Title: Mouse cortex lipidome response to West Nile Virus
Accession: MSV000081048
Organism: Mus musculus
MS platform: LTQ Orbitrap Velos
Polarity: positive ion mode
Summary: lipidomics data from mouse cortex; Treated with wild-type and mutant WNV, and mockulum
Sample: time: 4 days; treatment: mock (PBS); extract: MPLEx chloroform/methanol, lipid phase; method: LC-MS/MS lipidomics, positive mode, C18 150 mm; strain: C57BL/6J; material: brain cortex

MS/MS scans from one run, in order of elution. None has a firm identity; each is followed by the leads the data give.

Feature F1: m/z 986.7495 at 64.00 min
peak 504.5465 46
peak 522.5485 53
peak 602.4889 999
peak 607.6346 117 (C41H83O2+)
peak 968.2501 66
peak 968.8615 378
Best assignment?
Ion formula probably C59H105NO8P+. This scan alone may not settle the call.

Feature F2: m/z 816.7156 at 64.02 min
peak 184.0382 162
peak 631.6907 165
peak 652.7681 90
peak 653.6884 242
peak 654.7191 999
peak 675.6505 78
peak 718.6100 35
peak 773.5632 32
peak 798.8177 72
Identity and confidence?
Ion formula probably C48H96NO8+. The selected precursor is its M+2 isotope peak.

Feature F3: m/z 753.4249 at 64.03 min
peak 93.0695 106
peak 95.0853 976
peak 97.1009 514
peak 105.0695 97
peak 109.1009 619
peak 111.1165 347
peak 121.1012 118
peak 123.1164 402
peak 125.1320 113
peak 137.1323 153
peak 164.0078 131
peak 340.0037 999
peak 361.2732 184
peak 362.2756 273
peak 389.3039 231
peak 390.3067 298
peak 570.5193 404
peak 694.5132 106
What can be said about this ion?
Small ions: 137.1323 C10H17+, 125.1320 C9H17+, 123.1164 C9H15+, 121.1012 C9H13+, 111.1165 C8H15+, 109.1009 C8H13+, 105.0695 C8H9+, 97.1009 C7H13+, 95.0853 C7H11+, 93.0695 C7H9+.

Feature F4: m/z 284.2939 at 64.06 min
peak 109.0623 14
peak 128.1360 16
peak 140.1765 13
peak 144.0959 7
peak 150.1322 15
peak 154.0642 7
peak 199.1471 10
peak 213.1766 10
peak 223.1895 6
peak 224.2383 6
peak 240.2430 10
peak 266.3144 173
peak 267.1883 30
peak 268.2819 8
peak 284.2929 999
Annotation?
Ion formula probably C18H38NO+.

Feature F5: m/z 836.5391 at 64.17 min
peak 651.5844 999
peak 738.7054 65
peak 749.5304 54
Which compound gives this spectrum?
C46H79NO10P+; most likely C46H78NO10P as [M+H]+. No structure assigned. Class: Glycerophospholipids. This scan alone may not settle the call.

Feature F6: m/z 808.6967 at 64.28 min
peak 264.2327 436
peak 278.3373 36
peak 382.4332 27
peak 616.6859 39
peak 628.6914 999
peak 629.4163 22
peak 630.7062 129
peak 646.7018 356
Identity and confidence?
The ion is C49H94NO7+. This scan alone may not settle the call.

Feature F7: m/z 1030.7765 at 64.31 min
peak 91.0541 150 (C7H7+)
peak 93.0697 112 (C7H9+)
peak 95.0854 214 (C7H11+)
peak 97.1010 71 (C7H13+)
peak 105.0697 110 (C8H9+)
peak 107.0854 71 (C8H11+)
peak 109.1010 139 (C8H13+)
peak 117.0696 115 (C9H9+)
peak 119.0852 130 (C9H11+)
peak 123.1166 77 (C9H15+)
peak 131.0851 162 (C10H11+)
peak 133.1009 80 (C10H13+)
peak 145.1008 95 (C11H13+)
peak 184.0728 71 (C5H15NO4P+)
peak 282.2785 820 (C18H36NO+)
peak 310.3097 504 (C20H40NO+)
peak 623.5013 626
peak 651.5331 999
Which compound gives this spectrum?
Ion formula probably C61H109NO9P+. This scan alone may not settle the call.
Ranked candidates for C61H108NO9P [M+H]+: CCC=CCC=CCC=CCCCCCCCCCC(=O)OCC(COP(=O)(O)OCCNC(=O)CCCCCCCCCCCCCCC)OC(=O)CCCCCCCCCC=CCC=CCC=CCC: 0.06 | CCC=CCC=CCC=CCC=CCC=CCC=CCCCCCCCCCCCCCCCCC(=O)OCC(COP(=O)(O)OCCNC(=O)CCCCCCCCCCCCCCC)OC(=O)CCC: 0.03 | CCC=CCC=CCC=CCCCCCCCCCC(=O)OC(COC(=O)CCCCCCC=CCC=CCC=CCCCCC)COP(=O)(O)OCCNC(=O)CCCCCCCCCCCCCCC: 0.03 | not listed: 0.88

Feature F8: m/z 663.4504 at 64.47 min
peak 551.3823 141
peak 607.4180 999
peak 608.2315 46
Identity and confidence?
The ion is C42H64O4P+. This scan alone may not settle the call. Much of the strong signal is not assigned to this ion.

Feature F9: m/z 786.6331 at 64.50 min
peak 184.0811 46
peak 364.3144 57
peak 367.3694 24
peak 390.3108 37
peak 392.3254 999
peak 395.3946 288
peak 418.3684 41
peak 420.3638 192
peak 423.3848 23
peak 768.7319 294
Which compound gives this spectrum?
The ion is C45H89NO7P+. This scan alone may not settle the call.

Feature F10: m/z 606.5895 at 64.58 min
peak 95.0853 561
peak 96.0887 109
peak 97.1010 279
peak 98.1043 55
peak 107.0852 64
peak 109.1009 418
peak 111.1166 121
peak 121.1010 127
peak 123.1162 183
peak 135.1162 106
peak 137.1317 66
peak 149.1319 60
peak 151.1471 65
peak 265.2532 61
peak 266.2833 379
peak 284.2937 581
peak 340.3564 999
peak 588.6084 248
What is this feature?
Small ions: 151.1471 C11H19+, 149.1319 C11H17+, 137.1317 C10H17+, 135.1162 C10H15+, 123.1162 C9H15+, 121.1010 C9H13+, 111.1166 C8H15+, 109.1009 C8H13+, 107.0852 C8H11+, 97.1010 C7H13+, 95.0853 C7H11+.

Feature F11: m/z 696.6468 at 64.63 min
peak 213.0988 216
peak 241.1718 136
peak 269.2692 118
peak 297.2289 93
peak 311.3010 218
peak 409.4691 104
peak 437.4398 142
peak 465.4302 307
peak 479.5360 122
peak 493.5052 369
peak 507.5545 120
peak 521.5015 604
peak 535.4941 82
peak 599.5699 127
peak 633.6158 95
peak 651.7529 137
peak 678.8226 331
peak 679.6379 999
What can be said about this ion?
Ion formula probably C43H86NO5+.

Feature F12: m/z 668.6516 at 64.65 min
peak 95.0854 48 (C7H11+)
peak 109.1010 39
peak 156.1379 35
peak 252.2679 53 (C17H34N+)
peak 264.2682 449 (C18H34N+)
peak 265.2521 160 (C18H33O+)
peak 269.2470 55 (C17H33O2+)
peak 282.2787 685 (C18H36NO+)
peak 297.2782 65 (C19H37O2+)
peak 300.2893 683 (C18H38NO2+)
peak 318.2998 283 (C18H40NO3+)
peak 325.3097 47 (C21H41O2+)
peak 368.3880 191 (C24H50NO+)
peak 384.3469 32
peak 412.3783 38
peak 440.4085 33
peak 632.6329 206 (C42H82NO2+ (2 H2O lost))
peak 650.6438 999 (C42H84NO3+ (H2O lost))
Identity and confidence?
Probably Cer 42:0;O3, C42H85NO4, as [M+H]+.

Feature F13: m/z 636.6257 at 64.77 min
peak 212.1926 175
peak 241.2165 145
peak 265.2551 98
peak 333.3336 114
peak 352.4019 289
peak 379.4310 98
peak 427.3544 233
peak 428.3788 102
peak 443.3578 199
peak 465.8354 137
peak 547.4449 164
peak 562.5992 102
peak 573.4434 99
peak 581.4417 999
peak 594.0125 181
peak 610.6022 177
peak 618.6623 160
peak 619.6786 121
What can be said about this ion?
Ion formula probably C41H82NO3+. This scan alone may not settle the call.

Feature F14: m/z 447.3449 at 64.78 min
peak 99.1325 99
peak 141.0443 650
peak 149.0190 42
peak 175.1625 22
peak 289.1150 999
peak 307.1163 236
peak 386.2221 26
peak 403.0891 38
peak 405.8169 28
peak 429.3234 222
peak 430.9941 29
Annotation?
Ion formula probably C28H47O4+. This scan alone may not settle the call. Much of the strong signal is not assigned to this ion.

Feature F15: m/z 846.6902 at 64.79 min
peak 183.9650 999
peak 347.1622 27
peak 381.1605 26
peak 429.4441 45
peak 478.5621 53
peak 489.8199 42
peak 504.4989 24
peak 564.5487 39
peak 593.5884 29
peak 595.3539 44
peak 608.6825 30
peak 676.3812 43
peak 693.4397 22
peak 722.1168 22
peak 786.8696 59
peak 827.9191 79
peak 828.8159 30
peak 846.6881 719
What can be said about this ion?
Ion formula probably C48H97NO8P+. This scan alone may not settle the call.

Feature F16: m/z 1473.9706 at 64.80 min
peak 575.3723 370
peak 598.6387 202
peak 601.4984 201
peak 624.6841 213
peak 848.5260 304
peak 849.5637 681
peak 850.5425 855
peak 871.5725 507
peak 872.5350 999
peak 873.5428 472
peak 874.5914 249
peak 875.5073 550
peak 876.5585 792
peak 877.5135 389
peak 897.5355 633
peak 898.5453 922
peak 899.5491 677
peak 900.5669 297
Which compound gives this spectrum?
Ion formula probably C81H144NaO17P2+. This scan alone may not settle the call. Much of the strong signal is not assigned to this ion.

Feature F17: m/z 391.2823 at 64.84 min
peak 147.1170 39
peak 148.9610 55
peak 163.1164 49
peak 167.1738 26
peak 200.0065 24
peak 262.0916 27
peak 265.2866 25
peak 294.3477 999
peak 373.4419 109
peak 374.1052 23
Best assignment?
Ion formula probably C24H39O4+. This scan alone may not settle the call. Much of the strong signal is not assigned to this ion.

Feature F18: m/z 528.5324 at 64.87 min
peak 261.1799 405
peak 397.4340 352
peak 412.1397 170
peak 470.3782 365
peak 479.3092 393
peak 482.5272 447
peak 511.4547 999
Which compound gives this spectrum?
Ion formula probably C33H70NO3+. This scan alone may not settle the call.

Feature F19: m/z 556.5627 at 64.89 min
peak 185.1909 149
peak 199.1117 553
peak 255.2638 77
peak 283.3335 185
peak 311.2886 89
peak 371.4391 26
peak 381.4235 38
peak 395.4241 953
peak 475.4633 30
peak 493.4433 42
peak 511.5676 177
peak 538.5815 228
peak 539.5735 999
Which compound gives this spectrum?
Ion formula probably C35H74NO3+. This scan alone may not settle the call.

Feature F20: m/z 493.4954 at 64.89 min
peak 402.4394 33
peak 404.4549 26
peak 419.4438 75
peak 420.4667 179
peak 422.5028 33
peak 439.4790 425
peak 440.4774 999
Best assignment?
Ion formula probably C33H65O2+. Another ion of the same compound would help confirm this. Much of the strong signal is not assigned to this ion.

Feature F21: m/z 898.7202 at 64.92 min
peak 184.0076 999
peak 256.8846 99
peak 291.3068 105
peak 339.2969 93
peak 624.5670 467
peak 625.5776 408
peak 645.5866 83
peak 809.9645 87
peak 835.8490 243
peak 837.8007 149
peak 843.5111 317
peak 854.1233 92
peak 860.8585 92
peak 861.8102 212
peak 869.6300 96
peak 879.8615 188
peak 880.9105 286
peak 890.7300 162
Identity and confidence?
Ion formula probably C52H101NO8P+. This scan alone may not settle the call.

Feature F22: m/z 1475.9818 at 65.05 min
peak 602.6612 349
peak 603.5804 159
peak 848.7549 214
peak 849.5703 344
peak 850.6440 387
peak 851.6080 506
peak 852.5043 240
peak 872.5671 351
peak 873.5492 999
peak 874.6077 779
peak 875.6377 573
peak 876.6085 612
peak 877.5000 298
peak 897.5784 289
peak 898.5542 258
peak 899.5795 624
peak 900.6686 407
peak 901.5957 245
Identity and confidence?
Ion formula probably C81H144NaO17P2+. The selected precursor is its M+2 isotope peak.

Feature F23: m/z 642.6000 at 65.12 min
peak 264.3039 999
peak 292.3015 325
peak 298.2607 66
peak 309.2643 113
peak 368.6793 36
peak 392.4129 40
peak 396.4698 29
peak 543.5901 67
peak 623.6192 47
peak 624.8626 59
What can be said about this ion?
Ion formula probably C39H80NO5+.

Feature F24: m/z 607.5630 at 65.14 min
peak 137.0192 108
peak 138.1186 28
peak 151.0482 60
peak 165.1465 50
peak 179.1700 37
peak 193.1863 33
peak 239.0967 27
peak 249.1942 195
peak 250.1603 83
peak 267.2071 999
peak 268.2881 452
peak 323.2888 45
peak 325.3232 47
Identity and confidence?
The ion is C39H75O4+. This scan alone may not settle the call.

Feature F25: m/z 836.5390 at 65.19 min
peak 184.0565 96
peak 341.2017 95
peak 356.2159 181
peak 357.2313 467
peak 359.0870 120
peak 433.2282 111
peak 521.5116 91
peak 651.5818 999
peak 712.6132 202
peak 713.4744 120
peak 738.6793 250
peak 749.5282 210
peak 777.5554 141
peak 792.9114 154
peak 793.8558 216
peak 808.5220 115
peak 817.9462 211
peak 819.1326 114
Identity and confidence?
The ion is C46H79NO10P+. This scan alone may not settle the call.
